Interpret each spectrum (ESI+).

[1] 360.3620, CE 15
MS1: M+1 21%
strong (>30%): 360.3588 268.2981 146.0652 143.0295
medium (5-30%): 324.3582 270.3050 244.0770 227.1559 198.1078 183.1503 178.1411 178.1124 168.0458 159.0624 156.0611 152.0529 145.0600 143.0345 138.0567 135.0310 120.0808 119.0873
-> Ion formula probably C25H46N+. Some main peaks are unassigned, so the spectrum may be mixed. tR 683 s.

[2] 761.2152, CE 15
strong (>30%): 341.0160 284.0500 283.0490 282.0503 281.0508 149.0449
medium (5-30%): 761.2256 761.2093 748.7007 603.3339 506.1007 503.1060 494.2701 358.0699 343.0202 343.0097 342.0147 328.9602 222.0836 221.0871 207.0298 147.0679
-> Likely siloxane background ion. A better scan would help confirm this. (p = 0.93) The spectrum may be mixed. tR 691 s.

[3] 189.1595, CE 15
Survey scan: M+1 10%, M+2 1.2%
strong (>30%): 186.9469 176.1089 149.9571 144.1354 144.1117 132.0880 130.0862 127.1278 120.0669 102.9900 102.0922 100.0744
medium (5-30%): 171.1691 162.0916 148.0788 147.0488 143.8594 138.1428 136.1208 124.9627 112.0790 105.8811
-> Precursor loses C3H9N to 130.0862. Low-mass fragments fit 130.0862 C6H12NO2+. tR 697 s.

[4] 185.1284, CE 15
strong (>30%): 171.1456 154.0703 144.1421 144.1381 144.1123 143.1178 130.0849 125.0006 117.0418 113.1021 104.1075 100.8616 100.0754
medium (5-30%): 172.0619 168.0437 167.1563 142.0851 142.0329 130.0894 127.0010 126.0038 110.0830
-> Likely multiply charged ion. Another ion of the same compound would help confirm this. (p = 0.90). tR 698 s.

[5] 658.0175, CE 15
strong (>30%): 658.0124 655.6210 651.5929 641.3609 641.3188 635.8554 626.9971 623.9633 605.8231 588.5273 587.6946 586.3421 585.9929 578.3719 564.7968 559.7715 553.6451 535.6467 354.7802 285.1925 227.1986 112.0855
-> Likely multiply charged ion. Another ion of the same compound would help confirm this. (p = 0.90) The spectrum may be mixed. tR 699 s.

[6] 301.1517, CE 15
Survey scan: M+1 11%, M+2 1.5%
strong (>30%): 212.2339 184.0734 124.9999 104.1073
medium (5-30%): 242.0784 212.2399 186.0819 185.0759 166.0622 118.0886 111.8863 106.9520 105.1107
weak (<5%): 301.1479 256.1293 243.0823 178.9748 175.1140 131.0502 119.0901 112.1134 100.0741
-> Precursor loses C3H9N to 242.0784. Low-mass fragments fit 104.1073 C5H14NO+. Commonly read as 104.1073 (choline), though other structures fit. Ranked ion formulas (unconfirmed): C10H26N2O6P+ (score 0.15, explains 48%). tR 709 s.

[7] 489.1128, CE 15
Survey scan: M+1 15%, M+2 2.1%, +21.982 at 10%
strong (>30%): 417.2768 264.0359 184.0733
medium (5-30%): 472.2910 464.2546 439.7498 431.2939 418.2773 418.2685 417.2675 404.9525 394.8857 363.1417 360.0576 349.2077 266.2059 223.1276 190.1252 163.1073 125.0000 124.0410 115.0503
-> The ion is C14H27N4O11P2+. tR 713 s.

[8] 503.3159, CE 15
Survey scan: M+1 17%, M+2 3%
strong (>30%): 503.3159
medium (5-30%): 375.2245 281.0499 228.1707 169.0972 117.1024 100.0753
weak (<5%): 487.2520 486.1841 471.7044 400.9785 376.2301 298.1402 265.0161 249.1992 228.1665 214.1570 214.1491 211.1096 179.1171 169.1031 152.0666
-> Low-mass fragments fit 169.0972 C8H13N2O2+, 117.1024 C5H13N2O+, 100.0753 C5H10NO+. tR 716 s.

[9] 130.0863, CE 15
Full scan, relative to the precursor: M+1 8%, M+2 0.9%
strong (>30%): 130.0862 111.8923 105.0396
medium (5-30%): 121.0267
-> Ion formula probably C6H12NO2+. A better scan would help confirm this. tR 718 s.

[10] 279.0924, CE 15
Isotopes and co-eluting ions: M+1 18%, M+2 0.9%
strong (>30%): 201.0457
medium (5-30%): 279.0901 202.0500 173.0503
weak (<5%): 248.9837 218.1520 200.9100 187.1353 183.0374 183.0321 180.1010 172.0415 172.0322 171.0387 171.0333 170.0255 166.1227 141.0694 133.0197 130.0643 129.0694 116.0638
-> Ion formula probably C18H16OP+. The call may need more than this one scan. (p = 0.68). tR 725 s.
Annotated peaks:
m/z 279.0901 precursor
m/z 201.0457 C12H10OP+
Possible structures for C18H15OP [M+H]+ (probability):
Triphenylphosphine oxide, O=P(c1ccccc1)(c1ccccc1)c1ccccc1 (0.47)
not listed (0.53)

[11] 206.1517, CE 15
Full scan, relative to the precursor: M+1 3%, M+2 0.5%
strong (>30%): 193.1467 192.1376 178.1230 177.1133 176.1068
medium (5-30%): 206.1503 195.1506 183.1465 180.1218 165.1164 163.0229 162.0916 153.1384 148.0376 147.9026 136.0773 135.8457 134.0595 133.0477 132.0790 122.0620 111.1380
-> Likely multiply charged ion. Another ion of the same compound would help confirm this. (p = 0.90). tR 727 s.

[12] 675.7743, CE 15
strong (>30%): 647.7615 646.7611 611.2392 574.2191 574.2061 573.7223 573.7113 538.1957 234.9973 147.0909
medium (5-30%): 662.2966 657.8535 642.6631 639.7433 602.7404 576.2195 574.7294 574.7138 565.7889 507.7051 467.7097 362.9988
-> Likely multiply charged ion. Another ion of the same compound would help confirm this. (p = 0.90) The spectrum may be mixed. tR 736 s.

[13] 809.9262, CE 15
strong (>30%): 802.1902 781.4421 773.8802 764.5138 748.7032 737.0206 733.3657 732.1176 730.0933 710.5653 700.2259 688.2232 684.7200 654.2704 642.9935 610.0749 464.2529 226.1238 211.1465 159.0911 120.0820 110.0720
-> Likely multiply charged ion. Another ion of the same compound would help confirm this. (p = 0.90) The spectrum may be mixed. tR 742 s.

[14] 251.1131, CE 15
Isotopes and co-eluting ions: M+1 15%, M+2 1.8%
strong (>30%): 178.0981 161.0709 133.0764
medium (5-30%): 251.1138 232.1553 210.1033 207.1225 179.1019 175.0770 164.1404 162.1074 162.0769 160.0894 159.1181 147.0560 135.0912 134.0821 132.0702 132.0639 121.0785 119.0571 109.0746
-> Ranked ion formulas (unconfirmed): C11H15N4O3+ (score 0.52, explains 44%). The first would be C11H14N4O3 as [M+H]+. Assuming C11H15N4O3+: fragment formulas: 178.0981 C9H12N3O+, 161.0709 C9H9N2O+, 147.0560 C8H7N2O+, 135.0912 C8H11N2+, 133.0764 C8H9N2+. tR 758 s.

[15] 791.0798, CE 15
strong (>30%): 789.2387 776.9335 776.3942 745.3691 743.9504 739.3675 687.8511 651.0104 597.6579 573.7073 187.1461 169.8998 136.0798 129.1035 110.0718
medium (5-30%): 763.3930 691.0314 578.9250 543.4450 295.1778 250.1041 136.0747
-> No annotation. The spectrum may be mixed. tR 767 s.

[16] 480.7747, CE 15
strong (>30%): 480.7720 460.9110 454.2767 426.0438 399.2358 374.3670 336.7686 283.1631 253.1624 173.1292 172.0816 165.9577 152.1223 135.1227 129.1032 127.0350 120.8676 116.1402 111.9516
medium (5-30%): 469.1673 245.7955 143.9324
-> Likely multiply charged ion. Another ion of the same compound would help confirm this. (p = 0.90) The spectrum may be mixed. tR 789 s.

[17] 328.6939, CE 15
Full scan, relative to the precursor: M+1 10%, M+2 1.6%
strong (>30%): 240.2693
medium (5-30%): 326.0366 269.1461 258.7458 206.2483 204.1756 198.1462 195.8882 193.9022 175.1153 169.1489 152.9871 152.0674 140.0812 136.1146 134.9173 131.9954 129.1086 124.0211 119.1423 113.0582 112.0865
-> Likely multiply charged ion. Another ion of the same compound would help confirm this. (p = 0.90). tR 798 s.

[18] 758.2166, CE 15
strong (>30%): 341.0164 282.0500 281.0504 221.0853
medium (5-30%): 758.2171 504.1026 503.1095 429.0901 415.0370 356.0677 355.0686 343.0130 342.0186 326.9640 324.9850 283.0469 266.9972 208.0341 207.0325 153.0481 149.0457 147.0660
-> Low-mass fragments fit 149.0457 C6H5N4O+, 147.0660 C7H7N4+. The spectrum may be mixed. tR 803 s.

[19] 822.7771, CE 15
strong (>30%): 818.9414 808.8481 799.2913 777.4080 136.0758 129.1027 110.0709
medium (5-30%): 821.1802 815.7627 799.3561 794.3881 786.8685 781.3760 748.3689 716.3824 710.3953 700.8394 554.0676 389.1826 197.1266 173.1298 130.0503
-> Low-mass fragments fit 136.0758 C8H10NO+, 130.0503 C5H8NO3+, 129.1027 C6H13N2O+, 110.0709 C5H8N3+. Commonly read as 136.0758 (tyrosine immonium), 110.0709 (histidine immonium), though other structures fit. The spectrum may be mixed. tR 821 s.

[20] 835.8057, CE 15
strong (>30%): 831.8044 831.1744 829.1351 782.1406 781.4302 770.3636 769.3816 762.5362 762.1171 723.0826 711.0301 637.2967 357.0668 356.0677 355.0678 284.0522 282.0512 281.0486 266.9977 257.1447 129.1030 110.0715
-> Low-mass fragments fit 110.0715 C5H8N3+. Commonly read as 110.0715 (histidine immonium), though other structures fit. The spectrum may be mixed. tR 821 s.

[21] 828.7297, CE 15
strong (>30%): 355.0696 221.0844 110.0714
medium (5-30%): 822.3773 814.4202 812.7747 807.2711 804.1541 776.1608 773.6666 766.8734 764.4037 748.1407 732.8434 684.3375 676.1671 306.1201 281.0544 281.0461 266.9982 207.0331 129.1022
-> Low-mass fragments fit 129.1022 C6H13N2O+, 110.0714 C5H8N3+. Commonly read as 110.0714 (histidine immonium), though other structures fit. The spectrum may be mixed. tR 822 s.

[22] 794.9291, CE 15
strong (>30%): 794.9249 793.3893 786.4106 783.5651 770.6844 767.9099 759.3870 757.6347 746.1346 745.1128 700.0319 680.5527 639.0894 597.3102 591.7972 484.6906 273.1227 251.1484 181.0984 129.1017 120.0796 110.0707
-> Low-mass fragments fit 129.1017 C6H13N2O+, 110.0707 C5H8N3+. Commonly read as 110.0707 (histidine immonium), though other structures fit. The spectrum may be mixed. tR 823 s.

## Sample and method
MS platform: Waters SYNAPT G2-S
